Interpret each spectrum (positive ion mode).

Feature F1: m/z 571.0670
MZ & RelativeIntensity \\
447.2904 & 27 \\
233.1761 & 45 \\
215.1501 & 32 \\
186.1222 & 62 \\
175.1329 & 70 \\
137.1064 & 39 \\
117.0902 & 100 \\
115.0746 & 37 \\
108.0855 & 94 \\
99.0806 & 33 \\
Small ions: 137.1064 C8H13N2+, 99.0806 C6H11O+. No formula scored well. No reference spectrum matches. RT = 517 s

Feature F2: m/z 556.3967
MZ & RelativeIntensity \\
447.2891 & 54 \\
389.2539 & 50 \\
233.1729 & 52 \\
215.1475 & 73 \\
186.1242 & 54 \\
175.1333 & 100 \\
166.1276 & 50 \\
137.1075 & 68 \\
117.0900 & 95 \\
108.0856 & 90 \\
Small ions: 137.1075 C8H13N2+. No formula scored well. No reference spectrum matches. RT = 519 s

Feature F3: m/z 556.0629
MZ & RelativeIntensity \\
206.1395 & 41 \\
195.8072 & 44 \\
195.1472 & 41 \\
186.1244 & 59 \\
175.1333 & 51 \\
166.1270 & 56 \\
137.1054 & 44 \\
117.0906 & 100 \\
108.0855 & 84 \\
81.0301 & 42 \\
Small ions: 117.0906 C6H13O2+. No formula scored well. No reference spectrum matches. RT = 519 s

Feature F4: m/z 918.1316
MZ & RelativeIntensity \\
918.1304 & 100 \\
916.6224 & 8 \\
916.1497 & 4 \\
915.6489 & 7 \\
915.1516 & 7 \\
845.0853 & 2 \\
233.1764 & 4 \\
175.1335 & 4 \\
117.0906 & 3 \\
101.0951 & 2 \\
Small ions: 117.0906 C6H13O2+. No formula scored well. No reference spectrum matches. RT = 520 s

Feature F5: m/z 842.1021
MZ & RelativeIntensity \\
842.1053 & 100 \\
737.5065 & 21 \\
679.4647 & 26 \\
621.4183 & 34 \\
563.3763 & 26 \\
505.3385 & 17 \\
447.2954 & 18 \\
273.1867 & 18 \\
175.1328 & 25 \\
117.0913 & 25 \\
Small ions: 117.0913 C6H13O2+. No formula scored well. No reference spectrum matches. RT = 520 s

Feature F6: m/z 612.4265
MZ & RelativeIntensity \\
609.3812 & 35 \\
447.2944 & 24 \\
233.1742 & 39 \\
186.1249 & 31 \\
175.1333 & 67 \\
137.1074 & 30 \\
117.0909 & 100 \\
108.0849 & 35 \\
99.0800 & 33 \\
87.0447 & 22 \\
Small ions: 137.1074 C8H13N2+, 117.0909 C6H13O2+, 99.0800 C6H11O+. No formula scored well. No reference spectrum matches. RT = 520 s

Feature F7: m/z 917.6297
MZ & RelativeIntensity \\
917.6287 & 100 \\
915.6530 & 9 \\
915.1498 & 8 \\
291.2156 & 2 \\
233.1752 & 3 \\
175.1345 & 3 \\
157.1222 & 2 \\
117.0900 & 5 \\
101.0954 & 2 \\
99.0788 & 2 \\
Small ions: 157.1222 C9H17O2+. No formula scored well. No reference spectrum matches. RT = 521 s

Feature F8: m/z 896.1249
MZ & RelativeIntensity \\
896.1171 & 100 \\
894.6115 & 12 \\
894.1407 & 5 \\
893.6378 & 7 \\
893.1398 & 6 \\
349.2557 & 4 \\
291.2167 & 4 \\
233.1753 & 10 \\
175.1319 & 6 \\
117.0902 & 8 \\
No formula scored well. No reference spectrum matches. RT = 521 s

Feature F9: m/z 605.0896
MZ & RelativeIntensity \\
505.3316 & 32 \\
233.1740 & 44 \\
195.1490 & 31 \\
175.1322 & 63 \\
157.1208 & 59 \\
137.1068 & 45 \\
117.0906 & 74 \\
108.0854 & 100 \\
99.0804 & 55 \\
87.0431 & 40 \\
Small ions: 137.1068 C8H13N2+, 117.0906 C6H13O2+, 99.0804 C6H11O+, 87.0431 C4H7O2+. No formula scored well. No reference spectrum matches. RT = 521 s

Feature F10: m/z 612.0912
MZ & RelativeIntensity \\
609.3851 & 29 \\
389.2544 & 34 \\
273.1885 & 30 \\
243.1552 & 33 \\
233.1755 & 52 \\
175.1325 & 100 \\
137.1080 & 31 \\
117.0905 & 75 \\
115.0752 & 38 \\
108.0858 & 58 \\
Small ions: 117.0905 C6H13O2+, 115.0752 C6H11O2+. No formula scored well. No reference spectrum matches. RT = 521 s

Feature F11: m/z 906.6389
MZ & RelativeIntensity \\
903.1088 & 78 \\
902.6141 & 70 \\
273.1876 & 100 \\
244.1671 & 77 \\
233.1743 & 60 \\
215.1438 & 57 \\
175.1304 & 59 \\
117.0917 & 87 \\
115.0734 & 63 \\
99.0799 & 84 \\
Small ions: 99.0799 C6H11O+. No formula scored well. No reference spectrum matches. RT = 522 s

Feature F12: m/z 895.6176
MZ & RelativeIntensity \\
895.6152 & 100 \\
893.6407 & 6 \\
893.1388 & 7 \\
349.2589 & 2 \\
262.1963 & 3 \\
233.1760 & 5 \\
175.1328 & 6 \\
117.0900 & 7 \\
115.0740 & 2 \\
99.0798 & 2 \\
No formula scored well. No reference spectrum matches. RT = 523 s

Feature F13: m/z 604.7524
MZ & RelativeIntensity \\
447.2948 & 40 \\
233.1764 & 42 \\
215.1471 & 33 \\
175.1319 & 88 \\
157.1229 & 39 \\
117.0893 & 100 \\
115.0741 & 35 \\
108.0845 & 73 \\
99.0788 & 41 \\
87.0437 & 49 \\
Small ions: 87.0437 C4H7O2+. No formula scored well. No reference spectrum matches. RT = 523 s

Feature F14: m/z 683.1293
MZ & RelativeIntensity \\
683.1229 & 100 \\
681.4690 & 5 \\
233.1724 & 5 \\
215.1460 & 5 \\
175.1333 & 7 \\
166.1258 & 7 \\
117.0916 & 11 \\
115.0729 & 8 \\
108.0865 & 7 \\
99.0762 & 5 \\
No formula scored well. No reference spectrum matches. RT = 523 s

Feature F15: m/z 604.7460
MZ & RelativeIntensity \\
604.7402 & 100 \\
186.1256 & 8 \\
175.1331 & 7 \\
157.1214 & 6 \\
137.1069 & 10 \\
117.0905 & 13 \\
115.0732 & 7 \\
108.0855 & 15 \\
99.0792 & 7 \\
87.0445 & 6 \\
Small ions: 137.1069 C8H13N2+, 117.0905 C6H13O2+, 87.0445 C4H7O2+. No formula scored well. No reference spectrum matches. RT = 524 s
